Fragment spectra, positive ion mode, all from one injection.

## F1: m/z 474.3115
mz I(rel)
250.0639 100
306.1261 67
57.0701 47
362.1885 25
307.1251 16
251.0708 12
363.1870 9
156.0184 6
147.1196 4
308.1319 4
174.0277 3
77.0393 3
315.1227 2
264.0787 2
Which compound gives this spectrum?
C28H45NO3P+; most likely C28H44NO3P as [M+H]+. No structure assigned. Class: Benzene and substituted derivatives. Elutes at 2.9 min.
Structure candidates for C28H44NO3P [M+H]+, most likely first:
- CC(C)(C)c1ccc(OP(N)(=O)Oc2ccc(C(C)(C)C)cc2C(C)(C)C)c(C(C)(C)C)c1 (in silico), p=0.18
- something else, p=0.82
Peak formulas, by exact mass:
- 57.0701: C4H9+
- 306.1261: C16H21NO3P+
- 362.1885: C20H29NO3P+

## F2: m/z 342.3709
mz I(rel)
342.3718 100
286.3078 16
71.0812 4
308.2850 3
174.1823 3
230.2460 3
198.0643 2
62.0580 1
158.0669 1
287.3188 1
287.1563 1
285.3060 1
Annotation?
Ion formula probably C22H48NO+. Elutes at 3.0 min.
Peak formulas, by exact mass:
- 230.2460: C14H32NO+
- 286.3078: C18H40NO+ (loss of C4H8)
- 342.3718: C22H48NO+ (precursor)

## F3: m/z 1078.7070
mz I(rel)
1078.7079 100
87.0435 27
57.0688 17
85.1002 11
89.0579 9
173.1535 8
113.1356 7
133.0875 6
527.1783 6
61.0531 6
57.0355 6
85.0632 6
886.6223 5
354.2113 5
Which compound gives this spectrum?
Low-mass fragments fit 89.0579 C4H9O2+, 87.0435 C4H7O2+, 85.1002 C6H13+, 57.0688 C4H9+. Commonly read as 89.0579 (polyethylene glycol unit), though other structures fit. No confident formula. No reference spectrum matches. Elutes at 3.1 min.

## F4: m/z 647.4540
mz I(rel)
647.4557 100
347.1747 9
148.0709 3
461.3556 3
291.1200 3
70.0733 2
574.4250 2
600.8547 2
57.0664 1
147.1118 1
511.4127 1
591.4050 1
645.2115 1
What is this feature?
The ion is C42H64O3P+. This scan alone may not settle the call. Elutes at 3.2 min.

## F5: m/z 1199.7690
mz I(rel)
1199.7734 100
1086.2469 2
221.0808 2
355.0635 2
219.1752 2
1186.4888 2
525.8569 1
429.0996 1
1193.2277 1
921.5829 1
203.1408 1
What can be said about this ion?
The ion is C73H108NaO12+. Class: Carboxylic acids and derivatives. This scan alone may not settle the call. Elutes at 3.4 min.
Peak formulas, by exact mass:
- 219.1752: C15H23O+
- 221.0808: C12H13O4+
- 1199.7734: C73H108NaO12+ (precursor)

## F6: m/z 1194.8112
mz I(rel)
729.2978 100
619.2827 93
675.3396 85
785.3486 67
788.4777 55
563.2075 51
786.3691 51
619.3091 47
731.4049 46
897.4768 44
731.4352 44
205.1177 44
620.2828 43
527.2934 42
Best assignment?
Ion formula probably C73H112NO12+. Another ion of the same compound would help confirm this. Some main peaks are unassigned, so the spectrum may be mixed. Elutes at 3.4 min.

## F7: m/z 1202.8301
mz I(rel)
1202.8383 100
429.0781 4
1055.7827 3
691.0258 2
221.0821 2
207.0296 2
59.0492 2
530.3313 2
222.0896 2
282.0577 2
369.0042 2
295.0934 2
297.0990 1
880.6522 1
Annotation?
Low-mass fragments fit 59.0492 C3H7O+. No confident formula. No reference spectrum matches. Elutes at 3.6 min.

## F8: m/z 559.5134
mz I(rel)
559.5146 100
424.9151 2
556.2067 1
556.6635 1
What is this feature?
The ion is C34H68N2NaO2+. Another ion of the same compound would help confirm this. Elutes at 3.7 min.

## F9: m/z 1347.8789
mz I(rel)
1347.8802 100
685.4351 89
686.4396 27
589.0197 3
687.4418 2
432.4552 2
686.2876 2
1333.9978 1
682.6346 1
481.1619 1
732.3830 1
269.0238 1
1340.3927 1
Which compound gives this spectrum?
The ion is C84H126NaO8P2+. Another ion of the same compound would help confirm this. Some main peaks are unassigned, so the spectrum may be mixed. Elutes at 3.8 min.

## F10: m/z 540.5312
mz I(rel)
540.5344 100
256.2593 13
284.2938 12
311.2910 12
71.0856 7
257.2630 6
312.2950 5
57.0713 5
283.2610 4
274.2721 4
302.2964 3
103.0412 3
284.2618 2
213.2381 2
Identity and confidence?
The ion is C34H70NO3+. Class: Fatty Acyls. Elutes at 3.9 min.
Peak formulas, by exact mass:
- 57.0713: C4H9+
- 71.0856: C5H11+
- 274.2721: C16H36NO2+
- 283.2610: C18H35O2+
- 284.2938: C18H38NO+
- 311.2910: C20H39O2+
- 540.5344: C34H70NO3+ (precursor)

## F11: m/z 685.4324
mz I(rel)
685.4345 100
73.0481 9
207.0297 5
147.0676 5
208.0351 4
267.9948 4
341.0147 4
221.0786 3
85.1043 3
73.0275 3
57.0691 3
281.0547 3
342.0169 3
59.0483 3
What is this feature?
Low-mass fragments fit 73.0275 C3H5O2+, 59.0483 C3H7O+, 57.0691 C4H9+. No confident formula. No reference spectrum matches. Elutes at 3.9 min.

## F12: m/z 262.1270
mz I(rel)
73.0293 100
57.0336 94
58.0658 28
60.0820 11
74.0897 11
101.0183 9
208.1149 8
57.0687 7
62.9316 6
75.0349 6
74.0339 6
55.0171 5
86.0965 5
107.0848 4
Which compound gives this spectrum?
Ion formula probably C11H20NO6+. Elutes at 4.0 min.
Peak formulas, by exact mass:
- 55.0171: C3H3O+
- 57.0336: C3H5O+
- 57.0687: C4H9+
- 58.0658: C3H8N+
- 60.0820: C3H10N+
- 73.0293: C3H5O2+
- 86.0965: C5H12N+
- 107.0848: C8H11+

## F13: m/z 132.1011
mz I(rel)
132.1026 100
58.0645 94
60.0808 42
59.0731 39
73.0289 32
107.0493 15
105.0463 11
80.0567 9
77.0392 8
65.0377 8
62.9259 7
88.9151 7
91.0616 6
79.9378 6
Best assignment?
[M+H]+ of C6H13NO2; a weak lead is Beta-alanine betaine, C[N+](C)(C)CCC(=O)[O-] or something close to it. Elutes at 4.1 min.
Structure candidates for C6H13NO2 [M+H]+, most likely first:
- Beta-alanine betaine, C[N+](C)(C)CCC(=O)[O-], p=0.43
- something else, p=0.57
Peak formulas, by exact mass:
- 58.0645: C3H8N+ (loss of C3H6O2)
- 60.0808: C3H10N+ (loss of C3H4O2)
- 65.0377: C5H5+ (loss of CH9NO2)
- 73.0289: C3H5O2+ (loss of C3H9N)
- 132.1026: C6H14NO2+ (precursor)

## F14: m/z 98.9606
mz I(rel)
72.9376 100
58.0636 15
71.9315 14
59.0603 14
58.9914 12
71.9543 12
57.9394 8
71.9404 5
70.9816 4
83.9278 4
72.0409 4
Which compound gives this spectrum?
Likely inorganic or metal-containing ion. This scan alone may not settle the call. Elutes at 4.1 min.

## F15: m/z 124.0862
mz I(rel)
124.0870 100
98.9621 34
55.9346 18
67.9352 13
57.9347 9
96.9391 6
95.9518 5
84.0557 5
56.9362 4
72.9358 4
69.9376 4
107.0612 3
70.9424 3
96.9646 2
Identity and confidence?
C6H10N3+; most likely C6H9N3 as [M+H]+. No structure assigned. Elutes at 4.1 min.

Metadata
Species: Antarctic bacteria
Acquired on: Agilent QTOF
Treatment: sodium nitroprusside (SNP)
Medium: M1
Title: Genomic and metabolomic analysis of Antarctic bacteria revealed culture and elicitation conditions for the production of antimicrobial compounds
